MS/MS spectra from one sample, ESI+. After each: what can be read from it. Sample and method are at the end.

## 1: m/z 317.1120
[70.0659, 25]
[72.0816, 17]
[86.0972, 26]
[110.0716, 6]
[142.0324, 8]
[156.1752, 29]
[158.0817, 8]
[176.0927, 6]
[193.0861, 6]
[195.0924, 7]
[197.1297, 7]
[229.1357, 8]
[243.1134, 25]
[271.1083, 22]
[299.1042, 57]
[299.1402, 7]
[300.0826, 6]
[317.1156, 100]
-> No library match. Formula: undetermined. Neutral losses: CH2O2 to 271.1083, C2H2O3 to 243.1134. Fragments with one fitting formula: 158.0817 C7H12NO3+, 110.0716 C5H8N3+, 86.0972 C5H12N+, 72.0816 C4H10N+, 70.0659 C4H8N+. Commonly read as 86.0972 (leucine or isoleucine immonium), 70.0659 (proline immonium), though other structures fit. RT = 422 s

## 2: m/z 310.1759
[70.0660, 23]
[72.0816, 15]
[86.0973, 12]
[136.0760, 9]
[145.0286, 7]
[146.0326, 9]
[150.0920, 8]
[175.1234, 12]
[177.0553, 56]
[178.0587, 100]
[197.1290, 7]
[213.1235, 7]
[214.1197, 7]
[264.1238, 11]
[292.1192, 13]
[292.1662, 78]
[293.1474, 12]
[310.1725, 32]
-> Ion formula probably C15H24N3O4+. RT = 423 s

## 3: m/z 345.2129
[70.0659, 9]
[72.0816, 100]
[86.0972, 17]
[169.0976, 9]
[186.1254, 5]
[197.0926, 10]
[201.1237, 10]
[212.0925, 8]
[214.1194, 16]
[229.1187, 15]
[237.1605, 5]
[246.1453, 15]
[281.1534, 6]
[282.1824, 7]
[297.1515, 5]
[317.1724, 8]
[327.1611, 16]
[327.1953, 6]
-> Ion C15H29N4O5+, likely [M+H]+ of C15H28N4O5; structure open. RT = 423 s.
Ranked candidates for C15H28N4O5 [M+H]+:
Val-Asn-Ile, CCC(C)C(NC(=O)C(CC(N)=O)NC(=O)C(N)C(C)C)C(=O)O (20%)
Val-Asn-Leu, CC(C)CC(NC(=O)C(CC(N)=O)NC(=O)C(N)C(C)C)C(=O)O (7%)
something else (73%)

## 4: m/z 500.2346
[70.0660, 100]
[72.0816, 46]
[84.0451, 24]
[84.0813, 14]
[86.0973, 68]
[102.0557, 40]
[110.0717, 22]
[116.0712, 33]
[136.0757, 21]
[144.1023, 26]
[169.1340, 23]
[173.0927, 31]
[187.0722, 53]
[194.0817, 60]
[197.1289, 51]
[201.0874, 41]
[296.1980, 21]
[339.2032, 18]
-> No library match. Tentative formulas, best first: C21H34N5O9+ 0.11. Fragments with one fitting formula: 116.0712 C5H10NO2+, 102.0557 C4H8NO2+, 86.0973 C5H12N+, 72.0816 C4H10N+, 70.0660 C4H8N+. Commonly read as 86.0973 (leucine or isoleucine immonium), 70.0660 (proline immonium), though other structures fit. RT = 423 s

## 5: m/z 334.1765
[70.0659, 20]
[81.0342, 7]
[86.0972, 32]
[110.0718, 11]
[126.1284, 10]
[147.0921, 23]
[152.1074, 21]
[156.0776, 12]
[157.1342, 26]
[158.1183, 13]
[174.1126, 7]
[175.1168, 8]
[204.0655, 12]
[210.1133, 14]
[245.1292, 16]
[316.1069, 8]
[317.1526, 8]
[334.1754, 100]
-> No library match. Tentative formulas, best first: C17H24N3O4+ 0.89. If right, neutral C17H23N3O4, [M+H]+. Assuming C17H24N3O4+: peaks explained: 157.1342 C8H17N2O+, 147.0921 C9H11N2+, 86.0972 C5H12N+. Neutral losses: NH3 to 317.1526. RT = 423 s

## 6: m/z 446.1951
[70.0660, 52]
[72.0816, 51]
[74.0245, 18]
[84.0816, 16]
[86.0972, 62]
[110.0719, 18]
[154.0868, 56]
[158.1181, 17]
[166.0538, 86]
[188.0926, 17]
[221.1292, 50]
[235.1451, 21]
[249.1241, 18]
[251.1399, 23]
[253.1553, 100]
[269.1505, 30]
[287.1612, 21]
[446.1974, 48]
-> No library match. Tentative formulas, best first: C19H32N3O7S+ 0.46. Fragments with one fitting formula: 154.0868 C8H12NO2+, 86.0972 C5H12N+, 74.0245 C2H4NO2+, 72.0816 C4H10N+, 70.0660 C4H8N+. Commonly read as 86.0972 (leucine or isoleucine immonium), 70.0660 (proline immonium), though other structures fit. RT = 423 s

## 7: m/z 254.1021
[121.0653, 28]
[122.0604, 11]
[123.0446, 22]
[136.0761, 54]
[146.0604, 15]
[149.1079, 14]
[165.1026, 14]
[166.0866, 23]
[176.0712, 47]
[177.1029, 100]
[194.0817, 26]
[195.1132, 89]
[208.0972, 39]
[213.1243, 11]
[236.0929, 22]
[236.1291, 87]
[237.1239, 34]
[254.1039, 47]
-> Assigned ions: 176.0712 C10H10NO2+, 136.0761 C8H10NO+. Ion formula probably C12H16NO5+. May be an in-source fragment. RT = 423 s

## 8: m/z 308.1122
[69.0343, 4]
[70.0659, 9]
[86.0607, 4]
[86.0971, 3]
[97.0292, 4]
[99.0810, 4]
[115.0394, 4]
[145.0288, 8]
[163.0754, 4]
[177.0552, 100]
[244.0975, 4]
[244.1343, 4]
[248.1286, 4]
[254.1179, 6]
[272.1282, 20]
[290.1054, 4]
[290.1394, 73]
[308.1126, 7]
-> Ion formula probably C15H18NO6+. This scan alone may not settle the call. RT = 423 s

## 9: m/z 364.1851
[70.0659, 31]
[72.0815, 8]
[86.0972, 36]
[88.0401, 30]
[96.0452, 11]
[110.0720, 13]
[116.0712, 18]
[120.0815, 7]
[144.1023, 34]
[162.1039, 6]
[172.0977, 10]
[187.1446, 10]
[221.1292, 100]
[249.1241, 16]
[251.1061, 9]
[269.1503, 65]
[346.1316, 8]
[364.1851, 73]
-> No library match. Tentative formulas, best first: C18H26N3O5+ 0.45. Fragments with one fitting formula: 144.1023 C7H14NO2+, 116.0712 C5H10NO2+, 88.0401 C3H6NO2+, 86.0972 C5H12N+, 70.0659 C4H8N+. Commonly read as 86.0972 (leucine or isoleucine immonium), 70.0659 (proline immonium), though other structures fit. RT = 423 s

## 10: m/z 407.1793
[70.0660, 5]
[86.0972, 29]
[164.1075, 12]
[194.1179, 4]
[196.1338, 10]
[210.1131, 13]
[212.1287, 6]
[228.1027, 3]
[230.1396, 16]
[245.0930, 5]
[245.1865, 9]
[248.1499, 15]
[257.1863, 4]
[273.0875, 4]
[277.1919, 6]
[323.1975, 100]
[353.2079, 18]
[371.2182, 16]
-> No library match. Formula: undetermined. Fragments with one fitting formula: 164.1075 C10H14NO+, 86.0972 C5H12N+. Commonly read as 86.0972 (leucine or isoleucine immonium), though other structures fit. RT = 423 s

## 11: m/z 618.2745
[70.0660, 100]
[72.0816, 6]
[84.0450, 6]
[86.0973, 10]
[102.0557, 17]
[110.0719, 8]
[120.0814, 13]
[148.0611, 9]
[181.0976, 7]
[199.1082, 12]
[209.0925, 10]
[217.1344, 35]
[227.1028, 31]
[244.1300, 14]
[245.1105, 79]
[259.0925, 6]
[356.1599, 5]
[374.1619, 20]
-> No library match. Formula: undetermined. Fragments with one fitting formula: 148.0611 C5H10NO4+, 120.0814 C8H10N+, 102.0557 C4H8NO2+, 86.0973 C5H12N+, 70.0660 C4H8N+. Commonly read as 70.0660 (proline immonium), though other structures fit. RT = 424 s

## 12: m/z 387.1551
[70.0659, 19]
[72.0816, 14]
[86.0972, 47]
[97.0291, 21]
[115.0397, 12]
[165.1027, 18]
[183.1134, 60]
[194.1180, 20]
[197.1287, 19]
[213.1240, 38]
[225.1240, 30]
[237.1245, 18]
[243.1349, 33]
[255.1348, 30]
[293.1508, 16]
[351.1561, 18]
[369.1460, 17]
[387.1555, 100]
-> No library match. Tentative formulas, best first: C20H23N2O6+ 0.89. If right, neutral C20H22N2O6, [M+H]+. Assuming C20H23N2O6+: fragments: 255.1348 C12H19N2O4+, 213.1240 C10H17N2O3+, 183.1134 C9H15N2O2+, 86.0972 C5H12N+. Neutral losses: H2O to 369.1460. RT = 424 s

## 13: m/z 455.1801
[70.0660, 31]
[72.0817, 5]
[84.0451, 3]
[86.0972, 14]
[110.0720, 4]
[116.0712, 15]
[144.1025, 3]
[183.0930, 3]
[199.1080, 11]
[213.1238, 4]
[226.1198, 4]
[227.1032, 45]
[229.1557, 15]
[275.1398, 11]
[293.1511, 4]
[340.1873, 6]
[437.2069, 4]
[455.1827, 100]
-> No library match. Formula: undetermined. Fragments with one fitting formula: 116.0712 C5H10NO2+, 110.0720 C5H8N3+, 86.0972 C5H12N+, 72.0817 C4H10N+, 70.0660 C4H8N+. Commonly read as 86.0972 (leucine or isoleucine immonium), 70.0660 (proline immonium), though other structures fit. RT = 424 s

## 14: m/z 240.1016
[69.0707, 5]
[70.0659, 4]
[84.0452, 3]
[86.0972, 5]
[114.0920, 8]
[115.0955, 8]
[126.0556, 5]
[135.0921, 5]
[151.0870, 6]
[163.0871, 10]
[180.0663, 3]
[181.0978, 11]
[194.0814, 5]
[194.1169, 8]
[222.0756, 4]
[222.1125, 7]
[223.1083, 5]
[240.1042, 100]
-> Ion formula probably C15H14NO2+. This ion alone may not settle the call. RT = 424 s

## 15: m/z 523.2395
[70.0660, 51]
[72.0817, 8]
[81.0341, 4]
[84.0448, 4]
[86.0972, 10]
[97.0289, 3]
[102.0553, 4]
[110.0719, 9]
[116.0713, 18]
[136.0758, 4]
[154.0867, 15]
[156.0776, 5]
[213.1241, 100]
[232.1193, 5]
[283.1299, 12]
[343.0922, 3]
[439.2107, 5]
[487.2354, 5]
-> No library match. Tentative formulas, best first: C24H35N4O9+ 0.10. Fragments with one fitting formula: 154.0867 C8H12NO2+, 116.0713 C5H10NO2+, 110.0719 C5H8N3+, 86.0972 C5H12N+, 70.0660 C4H8N+. Commonly read as 70.0660 (proline immonium), though other structures fit. RT = 424 s

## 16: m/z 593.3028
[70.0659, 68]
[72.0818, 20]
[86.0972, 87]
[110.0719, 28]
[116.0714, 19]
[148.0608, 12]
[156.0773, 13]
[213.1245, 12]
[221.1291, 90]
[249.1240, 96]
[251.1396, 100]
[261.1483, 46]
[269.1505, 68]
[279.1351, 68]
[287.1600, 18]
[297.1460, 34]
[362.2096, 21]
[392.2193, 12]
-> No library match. Tentative formulas, best first: C25H45N4O12+ 0.10. Fragments with one fitting formula: 156.0773 C6H10N3O2+, 116.0714 C5H10NO2+, 110.0719 C5H8N3+, 86.0972 C5H12N+, 70.0659 C4H8N+. Commonly read as 110.0719 (histidine immonium), 86.0972 (leucine or isoleucine immonium), 70.0659 (proline immonium), though other structures fit. RT = 424 s

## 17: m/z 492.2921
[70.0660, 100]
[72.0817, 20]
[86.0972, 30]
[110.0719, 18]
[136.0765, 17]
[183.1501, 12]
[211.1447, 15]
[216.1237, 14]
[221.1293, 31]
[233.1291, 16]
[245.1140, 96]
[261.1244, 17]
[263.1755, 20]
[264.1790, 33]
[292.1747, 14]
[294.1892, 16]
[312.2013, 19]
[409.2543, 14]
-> Ion formula probably C22H42N3O9+. This scan alone may not settle the call. RT = 424 s

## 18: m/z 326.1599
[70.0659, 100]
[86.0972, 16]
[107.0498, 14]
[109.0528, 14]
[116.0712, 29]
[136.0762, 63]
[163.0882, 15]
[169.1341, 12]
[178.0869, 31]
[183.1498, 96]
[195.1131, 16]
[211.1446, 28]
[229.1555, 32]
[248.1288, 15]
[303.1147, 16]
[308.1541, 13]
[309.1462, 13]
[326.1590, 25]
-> Ion formula probably C16H24NO6+. RT = 424 s

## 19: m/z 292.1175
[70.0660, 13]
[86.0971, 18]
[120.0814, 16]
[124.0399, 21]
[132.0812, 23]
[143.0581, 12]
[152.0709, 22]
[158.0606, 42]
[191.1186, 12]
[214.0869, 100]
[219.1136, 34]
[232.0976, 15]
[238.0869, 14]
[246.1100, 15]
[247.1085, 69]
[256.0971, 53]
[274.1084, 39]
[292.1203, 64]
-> Ion C15H18NO5+, likely [M+H]+ of C15H17NO5; structure open. RT = 425 s

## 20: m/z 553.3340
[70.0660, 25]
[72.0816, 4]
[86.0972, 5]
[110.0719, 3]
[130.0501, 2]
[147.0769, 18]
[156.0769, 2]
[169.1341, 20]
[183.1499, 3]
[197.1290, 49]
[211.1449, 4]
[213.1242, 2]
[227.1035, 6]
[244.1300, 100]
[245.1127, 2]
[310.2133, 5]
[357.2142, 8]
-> Fragments: 244.1300 C10H18N3O4+, 197.1290 C10H17N2O2+. [M+H]+ of C26H44N6O7; a weak lead is CC(C)CC(N)C(=O)N1CCCC1C(=O)NC(C(=O)N1CCCC1C(=O)NC(CCC(N)=O)C(=O)O)C(C)C or something close to it. RT = 425 s.
Ranked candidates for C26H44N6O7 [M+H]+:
CC(C)CC(N)C(=O)N1CCCC1C(=O)NC(C(=O)N1CCCC1C(=O)NC(CCC(N)=O)C(=O)O)C(C)C (51%)
something else (49%)

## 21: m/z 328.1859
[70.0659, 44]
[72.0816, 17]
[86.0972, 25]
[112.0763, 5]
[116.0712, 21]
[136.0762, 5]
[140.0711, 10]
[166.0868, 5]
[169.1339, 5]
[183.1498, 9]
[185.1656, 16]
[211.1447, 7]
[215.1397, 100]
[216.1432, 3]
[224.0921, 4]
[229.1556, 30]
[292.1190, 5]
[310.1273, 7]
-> Ion formula probably C15H26N3O5+. This ion alone may not settle the call. RT = 425 s

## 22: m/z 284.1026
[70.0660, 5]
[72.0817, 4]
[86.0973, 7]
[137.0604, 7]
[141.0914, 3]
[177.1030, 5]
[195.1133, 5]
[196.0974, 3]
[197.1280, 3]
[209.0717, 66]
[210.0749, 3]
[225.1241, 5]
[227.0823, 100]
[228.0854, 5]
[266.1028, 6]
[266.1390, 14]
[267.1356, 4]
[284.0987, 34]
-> Ion formula probably C15H14N3O3+. RT = 425 s

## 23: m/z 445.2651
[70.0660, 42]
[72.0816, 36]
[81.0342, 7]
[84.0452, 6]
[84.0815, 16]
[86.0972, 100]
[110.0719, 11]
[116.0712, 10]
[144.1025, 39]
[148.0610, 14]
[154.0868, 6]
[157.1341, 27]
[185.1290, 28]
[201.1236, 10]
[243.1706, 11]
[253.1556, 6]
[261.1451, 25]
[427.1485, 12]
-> Ion formula probably C20H37N4O7+. RT = 425 s

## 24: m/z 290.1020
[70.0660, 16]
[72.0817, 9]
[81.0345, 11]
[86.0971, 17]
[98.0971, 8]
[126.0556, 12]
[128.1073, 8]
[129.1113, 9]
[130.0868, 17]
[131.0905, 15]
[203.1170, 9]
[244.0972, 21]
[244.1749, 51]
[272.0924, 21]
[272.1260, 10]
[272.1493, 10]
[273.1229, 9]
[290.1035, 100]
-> Ion formula probably C15H16NO5+. RT = 425 s

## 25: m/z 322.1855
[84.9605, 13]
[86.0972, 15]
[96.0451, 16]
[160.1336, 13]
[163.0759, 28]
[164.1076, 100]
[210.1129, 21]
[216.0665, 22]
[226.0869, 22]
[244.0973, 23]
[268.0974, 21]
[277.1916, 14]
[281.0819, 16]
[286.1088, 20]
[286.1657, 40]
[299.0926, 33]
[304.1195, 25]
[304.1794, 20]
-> Ion formula probably C14H28NO7+. This spectrum alone may not be enough to confirm it. RT = 425 s

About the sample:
Source given for the study: cereal vinegar sediment (food)
Acquired on: Q Exactive HF-X
Study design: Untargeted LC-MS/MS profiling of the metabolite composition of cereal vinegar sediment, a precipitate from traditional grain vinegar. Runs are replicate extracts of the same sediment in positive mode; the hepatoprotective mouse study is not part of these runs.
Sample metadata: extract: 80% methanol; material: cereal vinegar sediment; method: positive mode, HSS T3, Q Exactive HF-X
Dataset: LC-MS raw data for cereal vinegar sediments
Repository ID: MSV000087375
